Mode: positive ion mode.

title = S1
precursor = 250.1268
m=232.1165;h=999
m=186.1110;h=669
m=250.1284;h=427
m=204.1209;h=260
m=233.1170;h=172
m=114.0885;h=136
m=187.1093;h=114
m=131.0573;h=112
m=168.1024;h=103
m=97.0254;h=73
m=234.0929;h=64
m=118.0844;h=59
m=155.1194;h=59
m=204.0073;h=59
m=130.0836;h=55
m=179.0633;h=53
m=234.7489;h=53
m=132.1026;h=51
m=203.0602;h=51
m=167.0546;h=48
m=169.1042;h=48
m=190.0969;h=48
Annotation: Mass differences fit H2O to 232.1165, CH2O2 to 204.1209, CH2O2 + H2O to 186.1110. Formula: undetermined. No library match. Retention 0.5 min.

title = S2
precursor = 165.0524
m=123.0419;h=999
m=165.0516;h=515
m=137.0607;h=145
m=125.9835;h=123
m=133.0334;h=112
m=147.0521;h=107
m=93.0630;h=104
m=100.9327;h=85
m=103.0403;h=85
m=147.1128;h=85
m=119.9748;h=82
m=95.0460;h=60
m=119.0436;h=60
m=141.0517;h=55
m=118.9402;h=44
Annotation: Best ion formula, uncertain: C7H10NaO3+. Retention 0.6 min.
Assigned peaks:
95.0460 C4H8NaO+
123.0419 C5H8NaO2+
165.0516 C7H10NaO3+ precursor

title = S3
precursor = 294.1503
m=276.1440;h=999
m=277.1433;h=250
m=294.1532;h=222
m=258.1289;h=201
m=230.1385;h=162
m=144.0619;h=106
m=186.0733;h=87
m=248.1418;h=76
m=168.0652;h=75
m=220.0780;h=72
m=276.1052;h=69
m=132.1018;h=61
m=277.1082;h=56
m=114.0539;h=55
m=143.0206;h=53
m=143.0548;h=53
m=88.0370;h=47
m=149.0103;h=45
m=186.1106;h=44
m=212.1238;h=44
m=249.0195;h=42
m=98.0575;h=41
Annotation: Mass differences fit 2 H2O to 258.1289. Low-mass fragments fit 114.0539 C5H8NO2+. Formula: undetermined. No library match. Retention 0.8 min.

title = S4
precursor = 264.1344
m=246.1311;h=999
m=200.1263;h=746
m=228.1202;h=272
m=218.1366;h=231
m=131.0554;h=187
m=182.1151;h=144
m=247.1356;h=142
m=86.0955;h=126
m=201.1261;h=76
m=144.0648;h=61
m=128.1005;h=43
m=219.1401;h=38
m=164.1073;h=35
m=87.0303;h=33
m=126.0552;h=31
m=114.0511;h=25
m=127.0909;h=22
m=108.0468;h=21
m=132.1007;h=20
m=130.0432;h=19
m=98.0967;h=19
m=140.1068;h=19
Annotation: Low-mass fragments fit 144.0648 C6H10NO3+, 86.0955 C5H12N+. Formula: undetermined. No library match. Retention 1.0 min.

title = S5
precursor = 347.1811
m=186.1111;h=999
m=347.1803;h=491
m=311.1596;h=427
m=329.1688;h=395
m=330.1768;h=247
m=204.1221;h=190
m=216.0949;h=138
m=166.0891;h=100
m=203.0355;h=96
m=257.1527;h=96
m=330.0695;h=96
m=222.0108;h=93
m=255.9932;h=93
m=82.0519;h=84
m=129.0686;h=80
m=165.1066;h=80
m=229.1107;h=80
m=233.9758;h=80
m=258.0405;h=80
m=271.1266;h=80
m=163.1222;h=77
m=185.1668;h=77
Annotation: Mass differences fit H2O to 329.1688, 2 H2O to 311.1596. Candidate ion formulas, none certain: C15H27N2O7+ 0.87. If right, neutral C15H26N2O7, [M+H]+. Under C15H27N2O7+: peaks explained: 329.1688 C15H25N2O6+, 311.1596 C15H23N2O5+, 271.1266 C12H19N2O5+, 204.1221 C9H18NO4+, 186.1111 C9H16NO3+, 163.1222 C10H15N2+, 129.0686 C10H9+. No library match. Retention 2.1 min.

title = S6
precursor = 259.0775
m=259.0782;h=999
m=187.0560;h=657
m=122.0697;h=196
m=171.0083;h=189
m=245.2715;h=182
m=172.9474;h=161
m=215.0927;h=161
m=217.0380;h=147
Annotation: Best ion formula, uncertain: C8H15N6S2+. A better scan would help confirm this. Some main peaks are unassigned, so the spectrum may be mixed. Retention 2.4 min.

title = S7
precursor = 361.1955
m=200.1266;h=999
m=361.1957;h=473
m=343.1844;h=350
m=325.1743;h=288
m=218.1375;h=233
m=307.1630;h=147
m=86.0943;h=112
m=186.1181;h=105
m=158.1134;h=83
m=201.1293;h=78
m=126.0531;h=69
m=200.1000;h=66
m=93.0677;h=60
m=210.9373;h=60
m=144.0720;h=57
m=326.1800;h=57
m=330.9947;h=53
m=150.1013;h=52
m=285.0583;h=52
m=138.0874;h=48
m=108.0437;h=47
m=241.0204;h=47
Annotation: Best ion formula, uncertain: C16H29N2O7+. A better scan would help confirm this. Retention 2.4 min.
Assigned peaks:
108.0437 C6H6NO+
200.1266 C10H18NO3+
218.1375 C10H20NO4+
307.1630 C16H23N2O4+
325.1743 C16H25N2O5+
343.1844 C16H27N2O6+
361.1957 C16H29N2O7+ precursor

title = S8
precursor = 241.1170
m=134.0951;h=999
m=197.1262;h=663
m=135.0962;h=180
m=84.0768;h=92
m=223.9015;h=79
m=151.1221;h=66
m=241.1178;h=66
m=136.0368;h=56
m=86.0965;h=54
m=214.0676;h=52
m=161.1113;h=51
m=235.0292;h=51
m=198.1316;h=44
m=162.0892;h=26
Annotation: Mass differences fit CO2 to 197.1262. Low-mass fragments fit 151.1221 C9H15N2+, 86.0965 C5H12N+. Formula: undetermined. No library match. Retention 2.4 min.

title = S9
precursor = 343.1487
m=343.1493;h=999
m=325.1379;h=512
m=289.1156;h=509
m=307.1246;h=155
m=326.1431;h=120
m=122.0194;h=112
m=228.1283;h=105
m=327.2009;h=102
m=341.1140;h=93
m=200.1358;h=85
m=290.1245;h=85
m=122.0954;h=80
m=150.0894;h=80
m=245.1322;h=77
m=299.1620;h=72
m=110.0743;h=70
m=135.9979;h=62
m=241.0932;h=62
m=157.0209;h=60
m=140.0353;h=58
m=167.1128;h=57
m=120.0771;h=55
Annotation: Mass differences fit H2O to 325.1379, 3 H2O to 289.1156. Low-mass fragments fit 122.0954 C8H12N+. Formula: undetermined. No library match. Retention 2.5 min.

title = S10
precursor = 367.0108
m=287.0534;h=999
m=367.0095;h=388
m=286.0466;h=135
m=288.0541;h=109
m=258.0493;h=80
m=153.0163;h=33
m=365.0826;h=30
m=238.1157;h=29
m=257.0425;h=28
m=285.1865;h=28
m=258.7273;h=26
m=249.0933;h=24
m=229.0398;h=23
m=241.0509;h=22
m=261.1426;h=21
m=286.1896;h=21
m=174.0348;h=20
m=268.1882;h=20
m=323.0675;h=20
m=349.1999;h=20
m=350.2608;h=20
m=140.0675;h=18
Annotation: Best ion formula, uncertain: C15H11O9S+. A better scan would help confirm this. Retention 3.5 min.
Assigned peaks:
286.0466 C15H10O6+•
287.0534 C15H11O6+
367.0095 C15H11O9S+ precursor

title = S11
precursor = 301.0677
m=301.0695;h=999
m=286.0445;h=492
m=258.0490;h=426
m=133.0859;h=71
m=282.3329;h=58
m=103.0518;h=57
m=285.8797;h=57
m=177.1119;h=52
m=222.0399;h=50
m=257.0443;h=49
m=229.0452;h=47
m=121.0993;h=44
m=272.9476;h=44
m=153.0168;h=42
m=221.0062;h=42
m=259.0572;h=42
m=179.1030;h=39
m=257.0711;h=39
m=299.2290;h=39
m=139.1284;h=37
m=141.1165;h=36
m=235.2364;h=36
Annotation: Best ion formula, uncertain: C14H14NaO6+. Retention 4.2 min.
Assigned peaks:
221.0062 C8H6NaO6+
258.0490 C12H11NaO5+•
259.0572 C12H12NaO5+
286.0445 C13H11NaO6+•
301.0695 C14H14NaO6+ precursor

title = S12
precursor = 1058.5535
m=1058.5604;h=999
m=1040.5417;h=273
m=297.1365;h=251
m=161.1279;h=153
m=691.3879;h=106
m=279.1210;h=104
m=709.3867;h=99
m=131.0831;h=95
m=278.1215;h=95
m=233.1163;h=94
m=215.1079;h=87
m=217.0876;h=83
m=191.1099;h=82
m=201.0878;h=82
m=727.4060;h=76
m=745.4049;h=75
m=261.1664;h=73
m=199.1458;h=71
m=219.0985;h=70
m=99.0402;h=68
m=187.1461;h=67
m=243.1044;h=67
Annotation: Mass differences fit H2O to 1040.5417. Formula: undetermined. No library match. Retention 4.4 min.

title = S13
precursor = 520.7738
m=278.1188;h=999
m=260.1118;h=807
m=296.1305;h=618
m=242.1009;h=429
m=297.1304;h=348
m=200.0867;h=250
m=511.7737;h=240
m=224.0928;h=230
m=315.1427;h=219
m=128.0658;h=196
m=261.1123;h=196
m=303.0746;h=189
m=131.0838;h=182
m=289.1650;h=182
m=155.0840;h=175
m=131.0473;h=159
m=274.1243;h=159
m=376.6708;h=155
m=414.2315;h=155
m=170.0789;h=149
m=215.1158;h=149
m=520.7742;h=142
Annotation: Formula: undetermined. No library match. Retention 4.5 min.

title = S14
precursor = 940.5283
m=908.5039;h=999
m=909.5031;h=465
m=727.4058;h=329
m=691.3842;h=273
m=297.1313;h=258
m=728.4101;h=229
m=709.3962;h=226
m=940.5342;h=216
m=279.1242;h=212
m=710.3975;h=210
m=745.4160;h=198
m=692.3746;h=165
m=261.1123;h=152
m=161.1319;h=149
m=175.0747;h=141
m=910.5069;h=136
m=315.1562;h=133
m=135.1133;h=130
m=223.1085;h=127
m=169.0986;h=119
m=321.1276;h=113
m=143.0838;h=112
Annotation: C48H78NO17+; most likely C48H77NO17 as [M+H]+. No structure assigned. Retention 4.5 min.
Assigned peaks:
161.1319 C12H17+
175.0747 C11H11O2+
261.1123 C15H17O4+
279.1242 C18H17NO2+•
297.1313 C15H21O6+
321.1276 C24H17O+
692.3746 C37H56O12+•
709.3962 C34H61O15+
710.3975 C33H60NO15+
727.4058 C34H63O16+
728.4101 C41H60O11+•
908.5039 C47H74NO16+
909.5031 C47H75NO16+•
940.5342 C48H78NO17+ precursor
Structure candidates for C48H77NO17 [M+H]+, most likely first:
38% COC(=O)C1C(O)CC2(O)CC(O)C(O)CCC(O)CC(O)CC(O)CC(=O)OC(C)C(C)C(O)C(C)C=CC=CCCC=CC=CC=CC=CC(OC3OC(C)C(O)C(N)C3O)CC1O2
16% COC(=O)C1C(O)CC2(O)CC(O)CC(O)C(O)CCC(O)CC(O)CC(=O)OC(C)C(C)C(O)C(C)C=CC=CCCC=CC=CC=CC=CC(OC3OC(C)C(O)C(N)C3O)CC1O2
3% COC1CC2(O)CC(O)C(O)CCC(O)CC(O)CC(O)CC(=O)OC(C)C(C)C(O)C(C)C=CC=CCCC=CC=CC=CC=CC(OC3OC(C)C(O)C(N)C3O)CC(O2)C1C(=O)O
43% something else

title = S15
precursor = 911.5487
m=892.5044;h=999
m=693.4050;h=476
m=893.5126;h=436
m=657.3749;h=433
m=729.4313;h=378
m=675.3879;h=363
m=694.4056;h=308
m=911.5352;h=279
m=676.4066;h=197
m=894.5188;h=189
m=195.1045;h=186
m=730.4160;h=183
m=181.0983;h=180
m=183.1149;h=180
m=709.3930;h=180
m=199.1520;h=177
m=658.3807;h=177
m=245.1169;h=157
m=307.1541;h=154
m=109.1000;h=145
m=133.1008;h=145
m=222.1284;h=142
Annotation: Best ion formula, uncertain: C47H79N2O15+. Retention 4.7 min.
Assigned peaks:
109.1000 C8H13+
133.1008 C10H13+
195.1045 C14H13N+•
222.1284 C16H16N+
245.1169 C15H17O3+
307.1541 C17H23O5+
693.4050 C34H61O14+
694.4056 C36H58N2O11+•
709.3930 C36H57N2O12+
729.4313 C37H63NO13+•
730.4160 C37H62O14+•
893.5126 C47H75NO15+•
911.5352 C47H79N2O15+ precursor
Structure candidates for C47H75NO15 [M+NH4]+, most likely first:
20% CC1C=CC=CC=CC=CC=CC=CC=CC(OC2OC(C)C(O)C(N)C2O)CC2OC(O)(CC(O)C(O)CCC(O)CC(O)CC(O)CC(=O)OC(C)C(C)C1O)CC(O)C2C
4% CC1C=CC=CC=CC=CC=CC=CC=CC(OC2OC(C)C(O)C(N)C2O)CC2OC(O)(CC(O)CC(O)C(O)CCC(O)CC(O)CC(=O)OC(C)C(C)C1O)CC(O)C2C
3% CC1C=CC=CCCC=CC=CC=CC=CC(OC2OC3C(O)C3C(N)C2O)CC2OC(O)(CC(O)C(O)CCC(O)CC(O)CC(O)CC(=O)OC(C)C(C)C1O)CC(O)C2C
73% something else

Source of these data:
Source: Homo sapiens
Mass spectrometer: maXis impact HD
Extract: 90% ethanol-water
Material: stool (fecal swab)
Method: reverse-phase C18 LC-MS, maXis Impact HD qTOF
Study: American Gut Phase 1 - Metabolomics
